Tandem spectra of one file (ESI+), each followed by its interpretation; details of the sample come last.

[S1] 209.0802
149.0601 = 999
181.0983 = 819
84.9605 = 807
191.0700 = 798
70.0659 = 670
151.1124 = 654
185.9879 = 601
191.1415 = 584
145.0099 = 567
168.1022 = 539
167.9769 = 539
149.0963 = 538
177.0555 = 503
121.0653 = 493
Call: Precursor loses H2O to 191.0700, CH4O to 177.0555, C2H4O2 to 149.0601. Small ions: 149.0963 C10H13O+, 121.0653 C8H9O+, 70.0659 C4H8N+. Retention 650 s.

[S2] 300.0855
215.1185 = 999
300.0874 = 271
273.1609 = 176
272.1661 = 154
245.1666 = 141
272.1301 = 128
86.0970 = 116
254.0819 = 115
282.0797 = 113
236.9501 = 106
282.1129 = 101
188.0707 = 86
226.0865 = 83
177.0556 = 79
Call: Best ion formula, uncertain: C16H14NO5+. A better scan would help confirm this. Some main peaks are unassigned, so the spectrum may be mixed. Retention 650 s.

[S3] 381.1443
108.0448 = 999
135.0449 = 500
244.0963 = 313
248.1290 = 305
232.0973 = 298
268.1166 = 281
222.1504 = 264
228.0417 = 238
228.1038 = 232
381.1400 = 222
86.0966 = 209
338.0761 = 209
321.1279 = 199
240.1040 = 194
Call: Best ion formula, uncertain: C21H21N2O5+. Retention 650 s.

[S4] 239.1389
182.1182 = 999 <C10H16NO2+>
194.1181 = 735 <C11H16NO2+>
211.1811 = 722
98.0971 = 463 <C6H12N+>
171.1134 = 412 <C8H15N2O2+>
222.1132 = 394 <C12H16NO3+>
239.1406 = 368 <precursor>
136.1125 = 342 <C9H14N+>
86.0972 = 303 <C5H12N+>
89.0605 = 223
221.1007 = 201
126.0554 = 200 <C6H8NO2+>
69.0707 = 186 <C5H9+>
155.1187 = 121 <C8H15N2O+>
Call: Likely formula C12H18N2O3 ([M+H]+, ion C12H19N2O3+). Estimated probability 0.85. Retention 650 s.

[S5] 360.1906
263.1394 = 999 <C14H19N2O3+>
70.0659 = 611 <C4H8N+>
273.1609 = 325 <C16H21N2O2+>
360.1933 = 295 <precursor>
245.1662 = 204 <C15H21N2O+>
319.0875 = 111
319.1949 = 107
301.1404 = 106
272.0921 = 104 <C15H14NO4+>
337.2037 = 92
126.0553 = 86 <C6H8NO2+>
86.0968 = 74 <C5H12N+>
342.1326 = 73
296.0853 = 68
Call: Likely formula C19H25N3O4 ([M+H]+, ion C19H26N3O4+). Class: Polypeptides. A better scan would help confirm this. Estimated probability 0.84. Retention 650 s.
Possible structures for C19H25N3O4 [M+H]+ (probability): 0.45 Pro-Pro-Phe, O=C(O)C(Cc1ccccc1)NC(=O)C1CCCN1C(=O)C1CCCN1; 0.55 other

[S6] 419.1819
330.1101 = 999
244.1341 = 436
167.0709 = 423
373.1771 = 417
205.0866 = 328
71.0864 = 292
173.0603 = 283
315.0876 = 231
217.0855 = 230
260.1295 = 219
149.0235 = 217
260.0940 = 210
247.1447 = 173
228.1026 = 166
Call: Formula candidates: C21H27N2O7+ 0.31. Precursor loses CH2O2 to 373.1771. Small ions: 149.0235 C8H5O3+. Retention 651 s.

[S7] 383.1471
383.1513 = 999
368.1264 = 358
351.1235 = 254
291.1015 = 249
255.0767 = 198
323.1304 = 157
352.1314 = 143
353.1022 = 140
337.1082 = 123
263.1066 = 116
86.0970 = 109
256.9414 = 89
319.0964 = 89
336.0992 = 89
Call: Precursor loses CH4O to 351.1235. Small ions: 86.0970 C5H12N+. Retention 651 s.

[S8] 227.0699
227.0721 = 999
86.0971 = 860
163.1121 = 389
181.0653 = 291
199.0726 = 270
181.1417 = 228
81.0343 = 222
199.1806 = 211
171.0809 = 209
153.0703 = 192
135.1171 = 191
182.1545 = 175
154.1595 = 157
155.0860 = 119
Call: Precursor loses CH2O2 to 181.0653, C2H2O3 to 153.0703. Small ions: 155.0860 C12H11+, 86.0971 C5H12N+, 81.0343 C5H5O+. Retention 651 s.

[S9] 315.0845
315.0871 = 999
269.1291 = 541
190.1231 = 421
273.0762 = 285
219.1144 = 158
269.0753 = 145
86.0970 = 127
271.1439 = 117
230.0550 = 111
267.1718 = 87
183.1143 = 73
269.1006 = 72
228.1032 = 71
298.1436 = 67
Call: Precursor loses C2H2O to 273.0762. Small ions: 86.0970 C5H12N+. Retention 652 s.

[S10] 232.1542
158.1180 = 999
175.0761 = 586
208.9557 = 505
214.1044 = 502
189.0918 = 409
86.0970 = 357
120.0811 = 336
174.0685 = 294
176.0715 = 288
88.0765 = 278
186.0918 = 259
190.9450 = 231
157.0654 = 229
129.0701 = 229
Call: Best ion formula, uncertain: C11H22NO4+. The call may need more than this one scan. Retention 652 s.

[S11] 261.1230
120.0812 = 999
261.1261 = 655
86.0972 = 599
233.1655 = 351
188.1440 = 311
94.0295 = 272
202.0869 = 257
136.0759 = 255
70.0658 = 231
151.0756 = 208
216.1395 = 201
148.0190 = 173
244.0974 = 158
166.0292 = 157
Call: Precursor loses NH3 to 244.0974. Small ions: 136.0759 C8H10NO+, 120.0812 C8H10N+, 94.0295 C5H4NO+, 86.0972 C5H12N+, 70.0658 C4H8N+. Retention 652 s.

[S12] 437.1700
215.1186 = 999 <C13H15N2O+>
216.1263 = 939 <C13H16N2O+•>
137.1077 = 313 <C8H13N2+>
437.1697 = 299 <precursor>
160.0997 = 224 <C10H12N2+•>
217.1343 = 200 <C13H17N2O+>
419.1613 = 163 <C24H23N2O5+>
301.0703 = 148
283.0609 = 141 <C16H11O5+>
187.1234 = 93 <C12H15N2+>
179.1187 = 88 <C10H15N2O+>
391.1669 = 80 <C23H23N2O4+>
243.1133 = 78 <C14H15N2O2+>
136.0997 = 76
Call: Likely formula C24H24N2O6 ([M+H]+, ion C24H25N2O6+). Estimated probability 0.72. Retention 652 s.

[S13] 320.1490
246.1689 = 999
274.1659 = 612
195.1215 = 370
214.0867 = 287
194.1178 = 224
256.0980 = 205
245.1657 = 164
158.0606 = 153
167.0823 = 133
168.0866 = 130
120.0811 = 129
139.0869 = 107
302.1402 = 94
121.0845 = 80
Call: Best ion formula, uncertain: C17H22NO5+. Some main peaks are unassigned, so the spectrum may be mixed. Retention 652 s.

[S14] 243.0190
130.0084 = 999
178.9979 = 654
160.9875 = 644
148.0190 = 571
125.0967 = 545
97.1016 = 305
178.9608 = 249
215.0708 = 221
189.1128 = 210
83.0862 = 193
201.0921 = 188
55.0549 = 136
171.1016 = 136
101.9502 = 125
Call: Small ions: 55.0549 C4H7+. Retention 653 s.

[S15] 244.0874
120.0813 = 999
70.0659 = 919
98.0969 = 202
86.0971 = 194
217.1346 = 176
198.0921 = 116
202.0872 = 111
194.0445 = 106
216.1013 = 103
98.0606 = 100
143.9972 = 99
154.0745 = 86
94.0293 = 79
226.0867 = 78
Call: Small ions: 86.0971 C5H12N+, 70.0659 C4H8N+. Retention 653 s.

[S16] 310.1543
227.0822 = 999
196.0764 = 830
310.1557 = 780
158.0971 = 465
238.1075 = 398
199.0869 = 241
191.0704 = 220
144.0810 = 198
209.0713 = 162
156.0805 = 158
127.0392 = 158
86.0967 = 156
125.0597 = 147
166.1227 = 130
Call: Formula candidates: C18H20N3O2+ 0.34. Small ions: 158.0971 C11H12N+, 144.0810 C10H10N+, 125.0597 C7H9O2+, 86.0967 C5H12N+. Retention 653 s.

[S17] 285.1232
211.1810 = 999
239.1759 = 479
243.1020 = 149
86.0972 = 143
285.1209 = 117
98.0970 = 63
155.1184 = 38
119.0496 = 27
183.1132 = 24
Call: Small ions: 98.0970 C6H12N+, 86.0972 C5H12N+. Retention 653 s.

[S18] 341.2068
221.1657 = 999 <C13H21N2O+>
263.1759 = 953 <C15H23N2O2+>
98.9845 = 366
109.0290 = 300 <C6H5O2+>
86.0973 = 285 <C5H12N+>
323.1978 = 265 <C17H27N2O4+>
81.0340 = 193 <C5H5O+>
119.0494 = 188 <C8H7O+>
182.1177 = 175 <C10H16NO2+>
57.0707 = 165 <C4H9+>
217.1701 = 156 <C14H21N2+>
323.1398 = 145
323.0925 = 136
109.0651 = 130 <C7H9O+>
Call: Best ion formula, uncertain: C17H29N2O5+. Estimated probability 0.56. Retention 653 s.

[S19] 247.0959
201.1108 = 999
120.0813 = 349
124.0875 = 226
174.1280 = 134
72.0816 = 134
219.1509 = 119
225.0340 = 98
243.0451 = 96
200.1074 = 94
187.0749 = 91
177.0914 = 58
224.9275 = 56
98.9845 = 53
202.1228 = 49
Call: Small ions: 124.0875 C6H10N3+. Retention 653 s.

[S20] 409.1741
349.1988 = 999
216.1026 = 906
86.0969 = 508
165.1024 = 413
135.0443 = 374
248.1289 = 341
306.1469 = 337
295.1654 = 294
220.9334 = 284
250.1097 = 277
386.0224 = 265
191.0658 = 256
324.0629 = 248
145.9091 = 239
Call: Best ion formula, uncertain: C23H25N2O5+. A better scan would help confirm this. Retention 654 s.

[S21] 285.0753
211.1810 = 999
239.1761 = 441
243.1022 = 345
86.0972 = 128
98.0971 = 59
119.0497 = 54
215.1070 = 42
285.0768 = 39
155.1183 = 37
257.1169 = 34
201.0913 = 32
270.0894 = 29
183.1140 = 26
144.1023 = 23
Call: Small ions: 98.0971 C6H12N+, 86.0972 C5H12N+. Retention 654 s.

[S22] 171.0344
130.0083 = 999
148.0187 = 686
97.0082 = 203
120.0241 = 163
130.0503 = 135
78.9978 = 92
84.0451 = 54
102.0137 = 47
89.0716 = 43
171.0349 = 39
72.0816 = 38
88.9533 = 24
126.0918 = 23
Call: Small ions: 84.0451 C4H6NO+. Retention 654 s.

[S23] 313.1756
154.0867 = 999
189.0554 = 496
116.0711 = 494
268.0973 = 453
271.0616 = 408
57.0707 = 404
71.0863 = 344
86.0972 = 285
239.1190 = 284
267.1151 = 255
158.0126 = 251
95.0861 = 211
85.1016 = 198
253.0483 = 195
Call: Formula candidates: C15H25N2O5+ 0.20. Small ions: 154.0867 C8H12NO2+, 116.0711 C5H10NO2+, 95.0861 C7H11+, 86.0972 C5H12N+, 85.1016 C6H13+, 71.0863 C5H11+. Retention 654 s.

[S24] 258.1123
258.1134 = 999 <precursor>
217.0656 = 660
235.0764 = 365
216.0817 = 336
234.0916 = 330
162.0345 = 294
164.1073 = 269
69.0708 = 167 <C5H9+>
143.0580 = 164
217.0872 = 155
212.1285 = 130
221.1686 = 125
97.0656 = 124 <C6H9O+>
199.0558 = 123
Call: Best ion formula, uncertain: C15H16NO3+. Estimated probability 0.51. Retention 655 s.

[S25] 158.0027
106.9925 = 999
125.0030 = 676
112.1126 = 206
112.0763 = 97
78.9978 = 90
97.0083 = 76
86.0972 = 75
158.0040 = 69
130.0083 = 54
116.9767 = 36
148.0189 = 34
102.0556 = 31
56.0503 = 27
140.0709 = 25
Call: No confident match or formula. Retention 655 s.

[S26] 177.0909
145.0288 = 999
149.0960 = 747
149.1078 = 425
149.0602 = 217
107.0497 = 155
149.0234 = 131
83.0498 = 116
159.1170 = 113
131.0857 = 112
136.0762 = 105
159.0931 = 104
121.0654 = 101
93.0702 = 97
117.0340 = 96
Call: Best ion formula, uncertain: C11H13O2+. Retention 655 s.

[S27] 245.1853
120.0812 = 999 <C8H10N+>
70.0659 = 944 <C4H8N+>
86.0971 = 822 <C5H12N+>
199.1234 = 667
227.1185 = 546
200.1075 = 312
98.0970 = 229 <C6H12N+>
217.1345 = 171
69.0706 = 155 <C5H9+>
98.0607 = 123 <C5H8NO+>
215.1181 = 100
154.0741 = 85
158.0966 = 61
132.0811 = 59 <C9H10N+>
Call: Likely formula C12H24N2O3 ([M+H]+, ion C12H25N2O3+). Estimated probability 0.74. Retention 655 s.

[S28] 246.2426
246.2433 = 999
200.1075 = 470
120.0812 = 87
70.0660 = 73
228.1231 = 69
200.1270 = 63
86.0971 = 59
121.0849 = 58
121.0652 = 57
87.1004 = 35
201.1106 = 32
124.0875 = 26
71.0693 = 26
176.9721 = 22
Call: Best ion formula, uncertain: C14H32NO2+. Retention 655 s.

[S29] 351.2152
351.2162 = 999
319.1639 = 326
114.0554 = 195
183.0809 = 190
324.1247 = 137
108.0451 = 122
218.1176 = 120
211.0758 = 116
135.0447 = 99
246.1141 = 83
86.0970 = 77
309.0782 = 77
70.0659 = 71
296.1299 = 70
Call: Small ions: 114.0554 C5H8NO2+, 108.0451 C6H6NO+, 86.0970 C5H12N+, 70.0659 C4H8N+. Retention 655 s.

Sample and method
Source given for the study: cereal vinegar sediment (food)
Acquired on: Q Exactive HF-X
Preparation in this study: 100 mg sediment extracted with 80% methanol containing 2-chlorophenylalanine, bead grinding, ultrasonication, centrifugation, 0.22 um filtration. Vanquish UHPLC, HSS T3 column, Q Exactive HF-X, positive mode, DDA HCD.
Material: cereal vinegar sediment
Extract: 80% methanol
Method: positive mode, HSS T3, Q Exactive HF-X
Study: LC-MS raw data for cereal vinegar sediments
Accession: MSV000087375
